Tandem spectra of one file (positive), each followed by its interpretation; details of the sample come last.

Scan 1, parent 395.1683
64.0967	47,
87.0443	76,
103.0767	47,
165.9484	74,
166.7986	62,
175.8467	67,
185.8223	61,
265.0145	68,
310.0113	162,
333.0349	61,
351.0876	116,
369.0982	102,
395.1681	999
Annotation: Composition C18H28NaO8+; not identified further. This ion alone may not settle the call. It comes off at 3.7 min.

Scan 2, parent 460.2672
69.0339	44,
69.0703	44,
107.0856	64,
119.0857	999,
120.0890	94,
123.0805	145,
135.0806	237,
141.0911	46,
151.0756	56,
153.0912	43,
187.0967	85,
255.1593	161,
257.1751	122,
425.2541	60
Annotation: Fragments with one fitting formula: 151.0756 C9H11O2+, 135.0806 C9H11O+, 123.0805 C8H11O+, 119.0857 C9H11+, 107.0856 C8H11+. Candidate ion formulas, none certain: C24H39NNaO6+ 0.12. It comes off at 4.7 min.

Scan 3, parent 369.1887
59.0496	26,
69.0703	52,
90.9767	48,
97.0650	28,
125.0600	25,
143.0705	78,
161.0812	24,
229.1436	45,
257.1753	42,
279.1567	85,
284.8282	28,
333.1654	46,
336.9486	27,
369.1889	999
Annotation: Best ion formula, uncertain: C17H30NaO7+. This ion alone may not settle the call. It comes off at 4.0 min.

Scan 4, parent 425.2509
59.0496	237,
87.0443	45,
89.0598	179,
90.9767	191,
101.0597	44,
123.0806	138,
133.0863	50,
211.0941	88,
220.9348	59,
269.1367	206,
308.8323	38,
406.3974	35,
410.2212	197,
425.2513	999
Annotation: Fragments with one fitting formula: 133.0863 C6H13O3+, 123.0806 C8H11O+, 101.0597 C5H9O2+, 89.0598 C4H9O2+, 87.0443 C4H7O2+, 59.0496 C3H7O+. Often a marker: 133.0863 (polyethylene glycol unit), 89.0598 (polyethylene glycol unit); isomers are possible. It comes off at 4.7 min.

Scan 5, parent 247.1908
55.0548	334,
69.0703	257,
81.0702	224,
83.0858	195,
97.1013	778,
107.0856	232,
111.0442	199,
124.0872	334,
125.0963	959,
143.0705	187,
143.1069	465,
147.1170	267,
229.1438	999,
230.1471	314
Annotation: Ion C13H27O4+, likely [M+H]+ of C13H26O4; structure open. It comes off at 3.5 min.
Ranked candidates for C13H26O4 [M+H]+: 5-hydroxypentyl 8-hydroxyoctanoate, O=C(CCCCCCCO)OCCCCCO: 0.13 | CC(C)(CO)COC(=O)CCCCCCCO (in silico): 0.03 | something else: 0.84

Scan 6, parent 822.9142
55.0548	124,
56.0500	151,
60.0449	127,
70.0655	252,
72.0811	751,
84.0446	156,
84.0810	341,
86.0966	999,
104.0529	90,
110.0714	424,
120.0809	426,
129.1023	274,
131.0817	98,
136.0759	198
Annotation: Fragments with one fitting formula: 136.0759 C8H10NO+, 129.1023 C6H13N2O+, 120.0809 C8H10N+, 110.0714 C5H8N3+, 86.0966 C5H12N+, 84.0810 C5H10N+, 72.0811 C4H10N+, 70.0655 C4H8N+. Often a marker: 136.0759 (tyrosine immonium), 120.0809 (phenylalanine immonium), 110.0714 (histidine immonium); isomers are possible. It comes off at 3.8 min.

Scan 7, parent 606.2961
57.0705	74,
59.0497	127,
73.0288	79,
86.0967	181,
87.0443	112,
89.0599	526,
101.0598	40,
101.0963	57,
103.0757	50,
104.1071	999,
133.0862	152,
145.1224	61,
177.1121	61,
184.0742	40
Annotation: Best ion formula, uncertain: C30H50KNO7P+. This ion alone may not settle the call. It comes off at 4.9 min.

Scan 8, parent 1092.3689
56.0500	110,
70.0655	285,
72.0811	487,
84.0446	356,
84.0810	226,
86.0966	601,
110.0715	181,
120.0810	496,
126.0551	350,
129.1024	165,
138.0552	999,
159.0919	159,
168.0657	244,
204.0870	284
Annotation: Fragments with one fitting formula: 168.0657 C8H10NO3+, 138.0552 C7H8NO2+, 126.0551 C6H8NO2+, 120.0810 C8H10N+, 86.0966 C5H12N+, 84.0446 C4H6NO+, 72.0811 C4H10N+, 70.0655 C4H8N+. Often a marker: 120.0810 (phenylalanine immonium), 86.0966 (leucine or isoleucine immonium), 84.0446 (glutamate or glutamine fragment); isomers are possible. It comes off at 4.0 min.

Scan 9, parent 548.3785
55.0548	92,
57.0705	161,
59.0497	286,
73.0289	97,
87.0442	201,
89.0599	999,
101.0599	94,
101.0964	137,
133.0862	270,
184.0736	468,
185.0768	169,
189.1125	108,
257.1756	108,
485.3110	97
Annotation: Fragments with one fitting formula: 133.0862 C6H13O3+, 101.0964 C6H13O+, 101.0599 C5H9O2+, 89.0599 C4H9O2+, 87.0442 C4H7O2+, 73.0289 C3H5O2+. Often a marker: 133.0862 (polyethylene glycol unit), 89.0599 (polyethylene glycol unit); isomers are possible. It comes off at 5.0 min.

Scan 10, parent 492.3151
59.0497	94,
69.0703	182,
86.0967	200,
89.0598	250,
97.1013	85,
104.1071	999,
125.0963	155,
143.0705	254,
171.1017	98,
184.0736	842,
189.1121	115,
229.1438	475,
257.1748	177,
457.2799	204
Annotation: Fragments with one fitting formula: 171.1017 C9H15O3+, 143.0705 C7H11O3+, 125.0963 C8H13O+, 104.1071 C5H14NO+, 89.0598 C4H9O2+, 86.0967 C5H12N+, 69.0703 C5H9+, 59.0497 C3H7O+. Often a marker: 104.1071 (choline), 89.0598 (polyethylene glycol unit); isomers are possible. Candidate ion formulas, none certain: C22H47NNaO9+ 0.12. It comes off at 4.6 min.

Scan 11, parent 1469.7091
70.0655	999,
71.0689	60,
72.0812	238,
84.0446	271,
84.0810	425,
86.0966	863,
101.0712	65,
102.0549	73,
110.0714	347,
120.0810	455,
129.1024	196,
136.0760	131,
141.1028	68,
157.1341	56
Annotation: Fragments with one fitting formula: 129.1024 C6H13N2O+, 120.0810 C8H10N+, 110.0714 C5H8N3+, 86.0966 C5H12N+, 84.0810 C5H10N+, 84.0446 C4H6NO+, 72.0812 C4H10N+, 70.0655 C4H8N+. Often a marker: 120.0810 (phenylalanine immonium), 110.0714 (histidine immonium), 86.0966 (leucine or isoleucine immonium); isomers are possible. It comes off at 3.7 min.

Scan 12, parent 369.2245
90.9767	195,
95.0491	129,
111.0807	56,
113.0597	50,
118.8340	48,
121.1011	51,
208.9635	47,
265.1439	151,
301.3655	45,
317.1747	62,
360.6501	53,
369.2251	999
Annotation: Fragments with one fitting formula: 121.1011 C9H13+, 113.0597 C6H9O2+, 111.0807 C7H11O+, 95.0491 C6H7O+. It comes off at 4.2 min.

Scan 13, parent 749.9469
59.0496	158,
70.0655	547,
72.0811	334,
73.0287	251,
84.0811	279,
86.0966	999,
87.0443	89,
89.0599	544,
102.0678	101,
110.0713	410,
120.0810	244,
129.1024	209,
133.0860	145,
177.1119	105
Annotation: Fragments with one fitting formula: 120.0810 C8H10N+, 110.0713 C5H8N3+, 89.0599 C4H9O2+, 86.0966 C5H12N+, 84.0811 C5H10N+, 73.0287 C3H5O2+, 72.0811 C4H10N+, 70.0655 C4H8N+. Often a marker: 120.0810 (phenylalanine immonium), 110.0713 (histidine immonium), 89.0599 (polyethylene glycol unit); isomers are possible. It comes off at 4.4 min.

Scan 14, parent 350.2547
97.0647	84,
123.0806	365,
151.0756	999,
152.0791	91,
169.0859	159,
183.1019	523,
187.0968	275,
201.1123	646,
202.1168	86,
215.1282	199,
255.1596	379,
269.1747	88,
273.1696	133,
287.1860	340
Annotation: Fragments with one fitting formula: 123.0806 C8H11O+, 97.0647 C6H9O+. Candidate ion formulas, none certain: C17H36NO6+ 0.27. It comes off at 3.4 min.

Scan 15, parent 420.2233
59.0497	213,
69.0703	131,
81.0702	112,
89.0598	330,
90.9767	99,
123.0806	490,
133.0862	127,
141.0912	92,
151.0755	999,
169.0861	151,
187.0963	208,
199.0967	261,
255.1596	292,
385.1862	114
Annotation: Losses from the precursor: H2O + NH3 to 385.1862. Best ion formula, uncertain: C19H34NO9+. It comes off at 3.5 min.

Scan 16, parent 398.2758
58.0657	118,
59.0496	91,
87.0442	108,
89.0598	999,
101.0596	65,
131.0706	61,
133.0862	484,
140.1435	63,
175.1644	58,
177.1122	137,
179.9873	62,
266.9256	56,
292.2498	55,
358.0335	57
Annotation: Ion C18H40NO8+, likely [M+NH4]+ of C18H36O8; structure open. It comes off at 3.3 min.

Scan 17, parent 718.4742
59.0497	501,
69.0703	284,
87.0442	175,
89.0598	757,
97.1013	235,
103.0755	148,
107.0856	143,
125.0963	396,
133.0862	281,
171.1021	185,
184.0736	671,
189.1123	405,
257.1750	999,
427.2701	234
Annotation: Fragments with one fitting formula: 171.1021 C9H15O3+, 133.0862 C6H13O3+, 125.0963 C8H13O+, 97.1013 C7H13+, 89.0598 C4H9O2+, 87.0442 C4H7O2+, 69.0703 C5H9+, 59.0497 C3H7O+. Often a marker: 133.0862 (polyethylene glycol unit), 89.0598 (polyethylene glycol unit); isomers are possible. It comes off at 6.0 min.

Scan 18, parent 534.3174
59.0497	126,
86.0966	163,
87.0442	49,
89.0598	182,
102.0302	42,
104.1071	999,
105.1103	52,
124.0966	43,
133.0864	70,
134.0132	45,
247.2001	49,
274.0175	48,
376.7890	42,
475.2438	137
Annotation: Losses from the precursor: C3H9N to 475.2438. Ion C24H50NNaO8P+, likely [M+Na]+ of C24H50NO8P; structure open. Likely class: Glycerophospholipids. This ion alone may not settle the call. It comes off at 4.7 min.

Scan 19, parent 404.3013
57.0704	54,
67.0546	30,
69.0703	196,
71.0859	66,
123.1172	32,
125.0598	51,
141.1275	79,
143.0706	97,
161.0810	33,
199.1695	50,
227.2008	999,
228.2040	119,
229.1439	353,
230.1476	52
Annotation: Best ion formula, uncertain: C21H42NO6+. It comes off at 5.9 min.

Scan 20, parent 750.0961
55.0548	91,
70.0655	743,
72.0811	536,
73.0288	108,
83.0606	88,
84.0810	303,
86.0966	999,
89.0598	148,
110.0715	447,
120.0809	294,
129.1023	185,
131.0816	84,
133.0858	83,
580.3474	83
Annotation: Fragments with one fitting formula: 129.1023 C6H13N2O+, 120.0809 C8H10N+, 110.0715 C5H8N3+, 89.0598 C4H9O2+, 86.0966 C5H12N+, 84.0810 C5H10N+, 72.0811 C4H10N+, 70.0655 C4H8N+. Often a marker: 120.0809 (phenylalanine immonium), 110.0715 (histidine immonium), 86.0966 (leucine or isoleucine immonium); isomers are possible. It comes off at 4.2 min.

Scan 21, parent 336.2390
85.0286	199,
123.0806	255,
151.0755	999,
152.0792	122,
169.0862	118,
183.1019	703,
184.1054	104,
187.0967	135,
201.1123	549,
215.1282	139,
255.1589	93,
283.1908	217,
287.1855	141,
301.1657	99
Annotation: Best ion formula, uncertain: C16H34NO6+. A better scan would help confirm this. It comes off at 3.3 min.

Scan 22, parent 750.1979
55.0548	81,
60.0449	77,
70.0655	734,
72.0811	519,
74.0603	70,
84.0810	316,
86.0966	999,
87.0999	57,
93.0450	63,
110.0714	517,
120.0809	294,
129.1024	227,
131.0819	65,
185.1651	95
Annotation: Fragments with one fitting formula: 129.1024 C6H13N2O+, 120.0809 C8H10N+, 110.0714 C5H8N3+, 86.0966 C5H12N+, 84.0810 C5H10N+, 72.0811 C4H10N+, 70.0655 C4H8N+, 55.0548 C4H7+. Often a marker: 120.0809 (phenylalanine immonium), 110.0714 (histidine immonium), 86.0966 (leucine or isoleucine immonium); isomers are possible. It comes off at 3.9 min.

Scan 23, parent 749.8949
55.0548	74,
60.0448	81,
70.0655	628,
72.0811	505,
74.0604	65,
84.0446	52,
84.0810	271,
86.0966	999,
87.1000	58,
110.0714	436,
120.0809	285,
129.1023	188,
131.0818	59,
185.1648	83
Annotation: Fragments with one fitting formula: 129.1023 C6H13N2O+, 120.0809 C8H10N+, 110.0714 C5H8N3+, 86.0966 C5H12N+, 84.0810 C5H10N+, 72.0811 C4H10N+, 70.0655 C4H8N+, 60.0448 C2H6NO+. Often a marker: 120.0809 (phenylalanine immonium), 110.0714 (histidine immonium), 86.0966 (leucine or isoleucine immonium); isomers are possible. It comes off at 3.9 min.

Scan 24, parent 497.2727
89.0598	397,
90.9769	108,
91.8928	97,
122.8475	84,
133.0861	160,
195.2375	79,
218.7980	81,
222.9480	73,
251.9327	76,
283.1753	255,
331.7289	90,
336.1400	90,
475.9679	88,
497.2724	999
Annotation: Fragments with one fitting formula: 133.0861 C6H13O3+, 89.0598 C4H9O2+. Often a marker: 133.0861 (polyethylene glycol unit), 89.0598 (polyethylene glycol unit); isomers are possible. It comes off at 4.6 min.

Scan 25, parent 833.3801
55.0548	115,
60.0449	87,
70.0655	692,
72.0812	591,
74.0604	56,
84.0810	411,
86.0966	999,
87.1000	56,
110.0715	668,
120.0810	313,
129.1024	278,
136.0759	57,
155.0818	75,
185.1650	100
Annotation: Fragments with one fitting formula: 129.1024 C6H13N2O+, 120.0810 C8H10N+, 110.0715 C5H8N3+, 86.0966 C5H12N+, 84.0810 C5H10N+, 72.0812 C4H10N+, 70.0655 C4H8N+, 60.0449 C2H6NO+. Often a marker: 120.0810 (phenylalanine immonium), 110.0715 (histidine immonium), 86.0966 (leucine or isoleucine immonium); isomers are possible. It comes off at 3.8 min.

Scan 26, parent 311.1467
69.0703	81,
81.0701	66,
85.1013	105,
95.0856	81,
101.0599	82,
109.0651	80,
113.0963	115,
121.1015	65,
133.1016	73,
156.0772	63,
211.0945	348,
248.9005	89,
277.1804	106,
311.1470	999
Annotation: Ion C14H24NaO6+, likely [M+Na]+ of C14H24O6; structure open. This ion alone may not settle the call. It comes off at 4.0 min.

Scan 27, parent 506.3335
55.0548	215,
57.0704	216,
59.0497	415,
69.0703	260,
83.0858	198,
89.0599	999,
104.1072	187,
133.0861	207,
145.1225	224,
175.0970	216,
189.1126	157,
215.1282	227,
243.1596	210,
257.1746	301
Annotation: Fragments with one fitting formula: 145.1225 C8H17O2+, 133.0861 C6H13O3+, 104.1072 C5H14NO+, 89.0599 C4H9O2+, 83.0858 C6H11+, 69.0703 C5H9+, 57.0704 C4H9+. Often a marker: 133.0861 (polyethylene glycol unit), 104.1072 (choline), 89.0599 (polyethylene glycol unit); isomers are possible. It comes off at 4.8 min.

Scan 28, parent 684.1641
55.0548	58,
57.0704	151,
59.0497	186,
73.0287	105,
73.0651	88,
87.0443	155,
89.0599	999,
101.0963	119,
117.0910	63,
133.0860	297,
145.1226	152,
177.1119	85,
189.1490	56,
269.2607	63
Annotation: Fragments with one fitting formula: 145.1226 C8H17O2+, 133.0860 C6H13O3+, 101.0963 C6H13O+, 89.0599 C4H9O2+, 87.0443 C4H7O2+, 73.0287 C3H5O2+, 59.0497 C3H7O+, 57.0704 C4H9+. Often a marker: 133.0860 (polyethylene glycol unit), 89.0599 (polyethylene glycol unit); isomers are possible. Candidate ion formulas, none certain: C25H34NO21+ 0.10. It comes off at 4.6 min.

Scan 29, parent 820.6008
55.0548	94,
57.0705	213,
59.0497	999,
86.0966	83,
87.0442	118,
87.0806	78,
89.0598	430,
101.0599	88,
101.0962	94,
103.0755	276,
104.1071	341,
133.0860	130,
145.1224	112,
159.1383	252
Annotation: Best ion formula, uncertain: C40H86NO15+. It comes off at 5.1 min.

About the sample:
Organism or sample type: Mus musculus
Mass spectrometer: Q Exactive
Preparation in this study: Feces extracted with cold 50% methanol (10 uL per mg), bead homogenized. UHPLC Kinetex C18, water/acetonitrile with 0.1% formic acid, 10 min gradient, Q Exactive, positive ESI, DDA.
Material: serum
Method: C18 positive mode DDA Q Exactive
Project: Maternal Infant Mouse Antibiotics
Repository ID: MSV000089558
